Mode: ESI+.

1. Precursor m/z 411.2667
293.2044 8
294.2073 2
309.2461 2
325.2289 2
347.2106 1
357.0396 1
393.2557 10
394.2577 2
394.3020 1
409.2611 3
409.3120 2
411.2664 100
Tentative composition C25H35N2O3+. RT 331 s.

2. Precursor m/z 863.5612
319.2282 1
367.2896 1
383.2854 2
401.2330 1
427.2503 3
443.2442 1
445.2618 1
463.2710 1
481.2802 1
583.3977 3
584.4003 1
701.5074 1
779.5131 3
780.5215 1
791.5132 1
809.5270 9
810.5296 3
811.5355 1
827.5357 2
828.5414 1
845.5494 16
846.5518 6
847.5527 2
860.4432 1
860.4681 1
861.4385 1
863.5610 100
Mass differences fit 2 H2O to 827.5357, 3 H2O to 809.5270. RT 279 s.

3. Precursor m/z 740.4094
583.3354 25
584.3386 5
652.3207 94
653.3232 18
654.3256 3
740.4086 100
Formula candidates: C47H54N3O5+ 0.08. RT 248 s.

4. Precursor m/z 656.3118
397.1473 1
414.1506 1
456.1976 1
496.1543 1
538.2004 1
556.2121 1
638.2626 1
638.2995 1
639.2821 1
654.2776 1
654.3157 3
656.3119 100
Mass differences fit NH3 to 639.2821, H2O to 638.2995. RT 123 s.

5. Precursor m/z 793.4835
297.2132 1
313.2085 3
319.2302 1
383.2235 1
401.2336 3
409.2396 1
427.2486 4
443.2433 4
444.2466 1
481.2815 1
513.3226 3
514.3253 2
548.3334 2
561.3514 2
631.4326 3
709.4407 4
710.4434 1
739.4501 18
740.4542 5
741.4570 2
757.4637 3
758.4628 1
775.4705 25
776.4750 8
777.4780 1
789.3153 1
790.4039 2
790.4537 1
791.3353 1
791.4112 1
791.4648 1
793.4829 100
Mass differences fit H2O to 775.4705, 3 H2O to 739.4501. RT 183 s.

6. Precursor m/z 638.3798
319.1615 72 C12H23N4O6+
319.2303 47 C23H29N+•
320.1647 9
320.2332 5
401.2346 15
437.2706 5 C28H37O4+
519.2755 23
520.2781 4
635.3679 2
638.3884 100
Tentative composition C31H52N5O9+. Confidence 0.72. RT 166 s.

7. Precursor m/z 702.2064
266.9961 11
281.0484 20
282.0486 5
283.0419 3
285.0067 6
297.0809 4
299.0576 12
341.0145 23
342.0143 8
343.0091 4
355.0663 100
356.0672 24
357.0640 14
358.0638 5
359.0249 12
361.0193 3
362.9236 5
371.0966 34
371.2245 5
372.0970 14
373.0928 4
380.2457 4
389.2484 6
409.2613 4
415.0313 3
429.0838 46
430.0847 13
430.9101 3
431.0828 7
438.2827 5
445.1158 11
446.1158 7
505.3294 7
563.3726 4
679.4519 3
Formula candidates: C31H37NNaO16+ 0.11. RT 619 s.

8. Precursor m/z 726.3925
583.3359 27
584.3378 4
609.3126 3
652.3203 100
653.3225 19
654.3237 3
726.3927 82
Formula candidates: C33H60NO16+ 0.32. RT 226 s.

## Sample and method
Organism or sample type: Streptomyces sp. S29 and Aspergillus niger
Instrument: Bruker maXis II
Study design: Streptomyces sp. S29 from the Atacama Desert was grown alone and in co-culture with Aspergillus niger or Botrytis cinerea. Siderophore (desferrioxamine) rich sec-butanol fractions were compared to see how co-culture changes the metabolites.
Preparation in this study: Sec-butanol extracts of ISP2 cultures, desferrioxamine-rich fractions, LC-MS on a Bruker maXis II.
Run details: medium: ISP2; treatment: co-culture with Aspergillus niger
Title: Lupine rhizosphere culture collection - Streptomyces sp. S29 coculture dataset
